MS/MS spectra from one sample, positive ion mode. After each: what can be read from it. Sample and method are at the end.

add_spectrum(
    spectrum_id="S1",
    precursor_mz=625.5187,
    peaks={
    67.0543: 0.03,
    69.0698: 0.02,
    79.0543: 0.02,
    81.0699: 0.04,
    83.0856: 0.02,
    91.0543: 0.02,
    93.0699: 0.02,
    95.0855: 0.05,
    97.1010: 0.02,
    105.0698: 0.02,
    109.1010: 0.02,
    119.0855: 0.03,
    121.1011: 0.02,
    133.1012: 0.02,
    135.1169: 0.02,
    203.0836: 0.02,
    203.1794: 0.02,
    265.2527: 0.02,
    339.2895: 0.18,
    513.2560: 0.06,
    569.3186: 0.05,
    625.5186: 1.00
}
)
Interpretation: Likely formula C41H70O5 ([M+H-H2O]+, ion C41H69O4+). RT = 6.4 min CE 21.
Peak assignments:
- 625.5186 = C41H69O4+ (precursor)
- 339.2895 = C21H39O3+
- 265.2527 = C18H33O+
- 203.1794 = C15H23+
- 135.1169 = C10H15+
- 133.1012 = C10H13+
- 121.1011 = C9H13+
- 119.0855 = C9H11+
- 109.1010 = C8H13+
- 105.0698 = C8H9+
- 97.1010 = C7H13+
- 95.0855 = C7H11+
- 93.0699 = C7H9+
- 91.0543 = C7H7+
- 83.0856 = C6H11+
- 81.0699 = C6H9+
- 79.0543 = C6H7+
- 69.0698 = C5H9+
- 67.0543 = C5H7+

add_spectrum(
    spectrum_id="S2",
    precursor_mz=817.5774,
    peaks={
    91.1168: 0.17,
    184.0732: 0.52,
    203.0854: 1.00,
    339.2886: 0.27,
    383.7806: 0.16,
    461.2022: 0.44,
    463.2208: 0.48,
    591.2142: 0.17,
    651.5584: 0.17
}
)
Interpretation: Ion formula probably C44H83NO10P+. The selected precursor is its M+1 isotope peak. RT = 6.4 min CE 21.

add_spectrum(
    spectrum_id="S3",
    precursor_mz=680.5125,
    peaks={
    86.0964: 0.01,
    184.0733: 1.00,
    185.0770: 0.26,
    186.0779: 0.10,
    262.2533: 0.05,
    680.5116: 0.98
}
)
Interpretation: Probably PC 28:0, C36H72NO8P, as [M+H]+. The selected precursor is its M+2 isotope peak. RT = 6.4 min CE 21.

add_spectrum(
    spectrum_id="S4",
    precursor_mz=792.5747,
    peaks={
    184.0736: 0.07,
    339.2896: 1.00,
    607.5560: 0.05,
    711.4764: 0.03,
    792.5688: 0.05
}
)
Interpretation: Ion formula probably C42H83NO10P+. RT = 6.5 min CE 21.
Peak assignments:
- 792.5688 = C42H83NO10P+ (precursor)
- 339.2896 = C21H39O3+
- 184.0736 = C5H15NO4P+

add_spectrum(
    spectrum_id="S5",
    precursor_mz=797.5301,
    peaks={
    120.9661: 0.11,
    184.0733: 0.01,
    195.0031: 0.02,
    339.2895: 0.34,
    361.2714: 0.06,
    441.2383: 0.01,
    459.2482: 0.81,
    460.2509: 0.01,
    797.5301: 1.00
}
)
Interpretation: Ion formula probably C42H79NaO10P+. RT = 6.5 min CE 21.
Peak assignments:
- 797.5301 = C42H79NaO10P+ (precursor)
- 459.2482 = C21H41NaO7P+
- 361.2714 = C21H38NaO3+
- 339.2895 = C21H39O3+

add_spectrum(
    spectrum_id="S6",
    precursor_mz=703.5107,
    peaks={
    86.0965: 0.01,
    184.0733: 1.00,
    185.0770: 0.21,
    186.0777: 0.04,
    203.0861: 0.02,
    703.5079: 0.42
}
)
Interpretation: Lipid PC 30:2 (C38H72NO8P, [M+H]+); chains and positions are not fixed. The selected precursor is its M+1 isotope peak. RT = 6.5 min CE 21.

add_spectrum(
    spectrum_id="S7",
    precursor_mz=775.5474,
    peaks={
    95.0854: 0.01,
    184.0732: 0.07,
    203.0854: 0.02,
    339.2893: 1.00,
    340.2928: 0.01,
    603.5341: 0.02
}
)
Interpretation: Likely formula C42H79O10P ([M+H]+, ion C42H80O10P+). RT = 6.5 min CE 21.
Peak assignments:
- 339.2893 = C21H39O3+

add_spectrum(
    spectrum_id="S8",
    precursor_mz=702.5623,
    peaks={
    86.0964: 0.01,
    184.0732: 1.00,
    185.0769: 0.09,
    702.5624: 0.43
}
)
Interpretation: Lipid SM 34:2;O2 (C39H77N2O6P, [M+H]+); chains and positions are not fixed. The selected precursor is its M+1 isotope peak. RT = 6.5 min CE 21.

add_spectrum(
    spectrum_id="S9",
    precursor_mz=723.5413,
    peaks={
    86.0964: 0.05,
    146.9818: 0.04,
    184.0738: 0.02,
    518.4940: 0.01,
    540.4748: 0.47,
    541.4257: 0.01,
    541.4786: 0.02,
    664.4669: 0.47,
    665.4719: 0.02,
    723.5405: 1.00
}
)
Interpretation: Tentatively the lipid SM 34:2;O2 (C39H77N2O6P, [M+Na]+). RT = 6.5 min CE 21.
Peak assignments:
- 723.5405 = C39H77N2NaO6P+ (precursor)
- 664.4669 = C36H68NNaO6P+
- 540.4748 = C34H63NNaO2+
- 146.9818 = C2H5NaO4P+
- 86.0964 = C5H12N+

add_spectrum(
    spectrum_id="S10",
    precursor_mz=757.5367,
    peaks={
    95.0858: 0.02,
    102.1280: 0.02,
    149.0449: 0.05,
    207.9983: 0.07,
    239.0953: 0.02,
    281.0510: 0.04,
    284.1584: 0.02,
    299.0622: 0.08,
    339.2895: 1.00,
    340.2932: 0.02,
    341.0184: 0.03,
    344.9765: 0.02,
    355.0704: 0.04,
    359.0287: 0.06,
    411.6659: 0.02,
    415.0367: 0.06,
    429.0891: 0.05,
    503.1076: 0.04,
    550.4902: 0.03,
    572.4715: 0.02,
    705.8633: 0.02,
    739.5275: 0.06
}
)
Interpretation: Ion formula probably C42H78O9P+. RT = 6.5 min CE 21.
Peak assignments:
- 739.5275 = C42H76O8P+
- 339.2895 = C21H39O3+
- 149.0449 = C5H9O5+

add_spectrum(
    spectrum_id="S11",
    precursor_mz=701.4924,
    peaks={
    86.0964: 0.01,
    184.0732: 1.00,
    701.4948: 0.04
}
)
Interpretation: The ion is C36H72NNaO8P+. Likely class: Glycerophospholipids. The selected precursor is its M+1 isotope peak. The spectrum may be mixed. RT = 6.5 min CE 21.

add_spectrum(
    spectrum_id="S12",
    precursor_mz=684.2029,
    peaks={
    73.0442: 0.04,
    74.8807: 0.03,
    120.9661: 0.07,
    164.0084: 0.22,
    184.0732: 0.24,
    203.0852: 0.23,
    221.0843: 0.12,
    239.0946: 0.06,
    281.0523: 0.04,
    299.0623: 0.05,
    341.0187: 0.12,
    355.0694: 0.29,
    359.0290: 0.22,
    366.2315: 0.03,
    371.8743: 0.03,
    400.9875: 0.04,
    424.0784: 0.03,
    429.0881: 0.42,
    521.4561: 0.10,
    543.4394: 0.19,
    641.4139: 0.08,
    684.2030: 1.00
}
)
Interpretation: Reads as siloxane background ion. A better scan would help confirm this. RT = 6.5 min CE 21.

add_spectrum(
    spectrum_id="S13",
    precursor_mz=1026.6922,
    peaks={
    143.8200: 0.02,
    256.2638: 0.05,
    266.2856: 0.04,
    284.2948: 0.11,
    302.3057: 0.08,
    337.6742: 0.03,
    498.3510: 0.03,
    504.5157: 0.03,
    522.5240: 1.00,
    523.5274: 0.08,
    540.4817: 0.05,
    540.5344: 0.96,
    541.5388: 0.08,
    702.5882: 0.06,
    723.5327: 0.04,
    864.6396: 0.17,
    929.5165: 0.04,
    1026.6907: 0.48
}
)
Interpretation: The ion is C52H100NO18+. Some main peaks are unassigned, so the spectrum may be mixed. RT = 6.5 min CE 21.

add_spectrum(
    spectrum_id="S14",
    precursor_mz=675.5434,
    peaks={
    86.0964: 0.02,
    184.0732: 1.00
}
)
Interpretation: Likely formula C37H75N2O6P ([M+H]+, ion C37H76N2O6P+). RT = 6.5 min CE 21.
Peak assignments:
- 184.0732 = C5H15NO4P+

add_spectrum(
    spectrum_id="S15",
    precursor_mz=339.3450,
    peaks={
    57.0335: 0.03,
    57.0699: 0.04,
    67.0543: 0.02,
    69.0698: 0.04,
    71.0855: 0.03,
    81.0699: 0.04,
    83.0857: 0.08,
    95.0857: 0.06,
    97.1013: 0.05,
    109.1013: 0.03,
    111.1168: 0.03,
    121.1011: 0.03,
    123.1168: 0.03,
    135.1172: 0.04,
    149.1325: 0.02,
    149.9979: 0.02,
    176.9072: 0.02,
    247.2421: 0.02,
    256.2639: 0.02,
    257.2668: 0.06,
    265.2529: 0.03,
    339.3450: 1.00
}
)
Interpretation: Tentatively the lipid FA 22:1 amide (C22H43NO, [M+H]+). The selected precursor is its M+1 isotope peak. The spectrum may be mixed. RT = 6.5 min CE 21.

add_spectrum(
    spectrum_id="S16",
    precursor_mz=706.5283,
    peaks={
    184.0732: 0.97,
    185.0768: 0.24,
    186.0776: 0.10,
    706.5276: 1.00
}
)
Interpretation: Probably PC 30:1, C38H74NO8P, as [M+H]+. The selected precursor is its M+2 isotope peak. RT = 6.6 min CE 21.

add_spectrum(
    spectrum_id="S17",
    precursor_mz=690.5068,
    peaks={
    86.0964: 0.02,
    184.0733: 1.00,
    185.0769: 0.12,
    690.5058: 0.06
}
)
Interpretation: Likely formula C37H72NO8P ([M+H]+, ion C37H73NO8P+). The spectrum may be mixed. RT = 6.6 min CE 21.
Peak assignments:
- 690.5058 = C37H73NO8P+ (precursor)
- 184.0733 = C5H15NO4P+

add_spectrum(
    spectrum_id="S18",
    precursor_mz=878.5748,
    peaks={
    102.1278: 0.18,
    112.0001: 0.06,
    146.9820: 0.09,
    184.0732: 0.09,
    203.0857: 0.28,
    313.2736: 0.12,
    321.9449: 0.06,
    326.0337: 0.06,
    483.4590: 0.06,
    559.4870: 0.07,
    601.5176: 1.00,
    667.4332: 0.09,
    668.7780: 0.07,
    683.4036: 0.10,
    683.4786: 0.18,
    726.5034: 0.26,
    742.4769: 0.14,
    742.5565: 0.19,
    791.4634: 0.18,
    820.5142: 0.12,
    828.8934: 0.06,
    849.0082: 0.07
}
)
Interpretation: Likely formula C45H81O13P ([M+NH4]+, ion C45H85NO13P+). RT = 6.6 min CE 21.
Peak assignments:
- 742.4769 = C40H71O10P+•
- 683.4786 = C42H68O5P+
- 601.5176 = C39H69O4+
- 313.2736 = C19H37O3+
- 203.0857 = C16H11+
- 184.0732 = C5H15NO4P+

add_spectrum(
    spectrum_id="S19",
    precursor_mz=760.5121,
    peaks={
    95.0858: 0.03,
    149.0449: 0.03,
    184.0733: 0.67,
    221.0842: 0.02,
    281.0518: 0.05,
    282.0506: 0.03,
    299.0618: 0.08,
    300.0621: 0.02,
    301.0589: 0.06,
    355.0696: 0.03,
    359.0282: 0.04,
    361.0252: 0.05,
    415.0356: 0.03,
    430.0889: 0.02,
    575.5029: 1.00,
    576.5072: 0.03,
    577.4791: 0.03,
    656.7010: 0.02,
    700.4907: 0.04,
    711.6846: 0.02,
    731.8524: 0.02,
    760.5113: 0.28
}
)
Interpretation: Likely formula C40H74NO10P ([M+H]+, ion C40H75NO10P+). Likely class: Glycerophospholipids. The spectrum may be mixed. RT = 6.6 min CE 21.
Peak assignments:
- 760.5113 = C40H75NO10P+ (precursor)
- 575.5029 = C37H67O4+
- 184.0733 = C5H15NO4P+

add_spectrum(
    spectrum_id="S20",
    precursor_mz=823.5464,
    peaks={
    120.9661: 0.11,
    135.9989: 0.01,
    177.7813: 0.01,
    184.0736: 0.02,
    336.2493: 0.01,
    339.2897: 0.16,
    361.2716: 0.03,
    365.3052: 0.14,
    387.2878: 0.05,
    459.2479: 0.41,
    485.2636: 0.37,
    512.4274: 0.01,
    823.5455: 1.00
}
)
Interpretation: Ion formula probably C44H81NaO10P+. RT = 6.6 min CE 21.
Peak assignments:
- 823.5455 = C44H81NaO10P+ (precursor)
- 485.2636 = C23H43NaO7P+
- 459.2479 = C21H41NaO7P+
- 387.2878 = C23H40NaO3+
- 365.3052 = C23H41O3+
- 361.2716 = C21H38NaO3+
- 339.2897 = C21H39O3+

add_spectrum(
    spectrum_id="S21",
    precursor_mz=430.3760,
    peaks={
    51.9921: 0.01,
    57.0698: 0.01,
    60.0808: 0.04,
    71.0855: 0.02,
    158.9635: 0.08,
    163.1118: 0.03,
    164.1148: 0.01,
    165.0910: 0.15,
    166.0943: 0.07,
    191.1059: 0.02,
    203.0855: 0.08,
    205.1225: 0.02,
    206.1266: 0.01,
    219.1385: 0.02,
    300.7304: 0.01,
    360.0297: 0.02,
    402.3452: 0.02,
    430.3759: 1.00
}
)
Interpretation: The ion is C29H49O2+. The selected precursor is its M+1 isotope peak. RT = 6.6 min CE 21.

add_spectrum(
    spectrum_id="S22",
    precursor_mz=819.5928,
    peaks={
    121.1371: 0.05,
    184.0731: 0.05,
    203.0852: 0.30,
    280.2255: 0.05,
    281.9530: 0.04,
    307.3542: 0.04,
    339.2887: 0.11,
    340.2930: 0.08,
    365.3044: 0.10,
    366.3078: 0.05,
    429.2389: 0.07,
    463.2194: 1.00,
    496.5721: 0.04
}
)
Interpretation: The ion is C44H85NO10P+. The selected precursor is its M+1 isotope peak. RT = 6.6 min CE 21.

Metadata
Species: Homo sapiens; human cytomegalovirus
Acquired on: Thermo Orbitrap Exploris 240
Study design: Human foreskin fibroblasts infected with HCMV were treated with the viral DNA synthesis inhibitor phosphonoacetic acid or water vehicle. The study tests whether late viral gene expression is required for the increase in phosphatidylcholine lipids seen in infection.
Treatment: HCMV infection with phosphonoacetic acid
Method: positive mode, reversed phase C18
Dose: 100 ug/mL
Time: 72 hours post infection
Strain: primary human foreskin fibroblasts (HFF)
Material: cultured primary fibroblast cells
Data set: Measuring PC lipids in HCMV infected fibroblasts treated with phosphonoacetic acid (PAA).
